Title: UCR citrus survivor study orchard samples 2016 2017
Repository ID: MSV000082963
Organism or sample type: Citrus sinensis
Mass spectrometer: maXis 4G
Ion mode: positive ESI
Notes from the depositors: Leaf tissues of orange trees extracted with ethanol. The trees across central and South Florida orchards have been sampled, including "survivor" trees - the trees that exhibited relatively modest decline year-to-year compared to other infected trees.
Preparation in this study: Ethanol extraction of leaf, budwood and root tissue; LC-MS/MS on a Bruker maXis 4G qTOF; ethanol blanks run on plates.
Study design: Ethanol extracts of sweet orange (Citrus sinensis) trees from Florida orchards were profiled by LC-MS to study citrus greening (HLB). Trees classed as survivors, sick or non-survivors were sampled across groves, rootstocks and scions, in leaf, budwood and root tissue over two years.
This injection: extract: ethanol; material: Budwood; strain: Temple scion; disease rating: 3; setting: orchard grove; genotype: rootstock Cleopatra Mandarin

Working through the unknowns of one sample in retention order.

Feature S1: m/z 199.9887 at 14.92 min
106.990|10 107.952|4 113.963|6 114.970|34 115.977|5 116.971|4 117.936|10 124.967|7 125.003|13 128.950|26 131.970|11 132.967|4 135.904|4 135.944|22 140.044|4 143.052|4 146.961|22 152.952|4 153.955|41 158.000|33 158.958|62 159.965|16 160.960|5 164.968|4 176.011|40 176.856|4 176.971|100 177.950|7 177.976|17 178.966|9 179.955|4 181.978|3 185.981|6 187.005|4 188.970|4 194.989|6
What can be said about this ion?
Likely inorganic or metal-containing ion.

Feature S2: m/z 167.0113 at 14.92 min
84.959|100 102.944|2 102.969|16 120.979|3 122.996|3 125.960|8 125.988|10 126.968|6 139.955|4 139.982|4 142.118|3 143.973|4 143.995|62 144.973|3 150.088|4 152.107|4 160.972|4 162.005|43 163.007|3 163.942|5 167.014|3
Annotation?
Likely inorganic or metal-containing ion.

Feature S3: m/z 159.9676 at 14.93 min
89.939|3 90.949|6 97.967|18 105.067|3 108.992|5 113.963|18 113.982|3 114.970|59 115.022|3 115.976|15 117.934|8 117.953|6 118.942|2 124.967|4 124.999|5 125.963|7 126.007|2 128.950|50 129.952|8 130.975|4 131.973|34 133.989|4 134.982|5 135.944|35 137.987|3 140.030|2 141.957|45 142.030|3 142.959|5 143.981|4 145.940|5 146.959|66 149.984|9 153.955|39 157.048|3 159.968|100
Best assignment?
Likely inorganic or metal-containing ion.

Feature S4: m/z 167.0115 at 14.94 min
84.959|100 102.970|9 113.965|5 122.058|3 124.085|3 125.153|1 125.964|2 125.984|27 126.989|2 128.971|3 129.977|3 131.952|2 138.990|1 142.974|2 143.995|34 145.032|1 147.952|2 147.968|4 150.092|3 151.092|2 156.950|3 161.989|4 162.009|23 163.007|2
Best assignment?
Likely inorganic or metal-containing ion.

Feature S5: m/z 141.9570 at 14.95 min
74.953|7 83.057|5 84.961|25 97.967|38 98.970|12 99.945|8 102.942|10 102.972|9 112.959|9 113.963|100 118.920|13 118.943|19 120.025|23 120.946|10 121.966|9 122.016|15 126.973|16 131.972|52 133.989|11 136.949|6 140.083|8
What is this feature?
Likely inorganic or metal-containing ion. A better scan would help confirm this.

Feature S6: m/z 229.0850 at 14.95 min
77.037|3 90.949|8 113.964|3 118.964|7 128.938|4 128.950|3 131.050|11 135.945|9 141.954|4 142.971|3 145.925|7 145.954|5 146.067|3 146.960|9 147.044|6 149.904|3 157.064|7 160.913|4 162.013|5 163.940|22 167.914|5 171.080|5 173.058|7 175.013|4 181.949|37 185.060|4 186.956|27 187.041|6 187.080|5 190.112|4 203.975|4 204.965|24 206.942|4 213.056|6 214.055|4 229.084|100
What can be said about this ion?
Composition C14H13O3+; not identified further. A better scan would help confirm this.

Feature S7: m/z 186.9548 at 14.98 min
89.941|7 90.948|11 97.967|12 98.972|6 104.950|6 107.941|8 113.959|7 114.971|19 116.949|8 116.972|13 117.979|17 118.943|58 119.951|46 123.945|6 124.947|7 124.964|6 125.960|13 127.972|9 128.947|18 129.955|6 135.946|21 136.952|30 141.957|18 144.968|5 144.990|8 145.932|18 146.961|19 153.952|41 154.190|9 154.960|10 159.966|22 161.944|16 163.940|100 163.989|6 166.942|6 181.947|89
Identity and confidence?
Likely inorganic or metal-containing ion.

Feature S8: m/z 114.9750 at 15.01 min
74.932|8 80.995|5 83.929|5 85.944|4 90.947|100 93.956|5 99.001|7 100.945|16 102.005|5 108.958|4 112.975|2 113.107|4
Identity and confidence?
Likely inorganic or metal-containing ion.
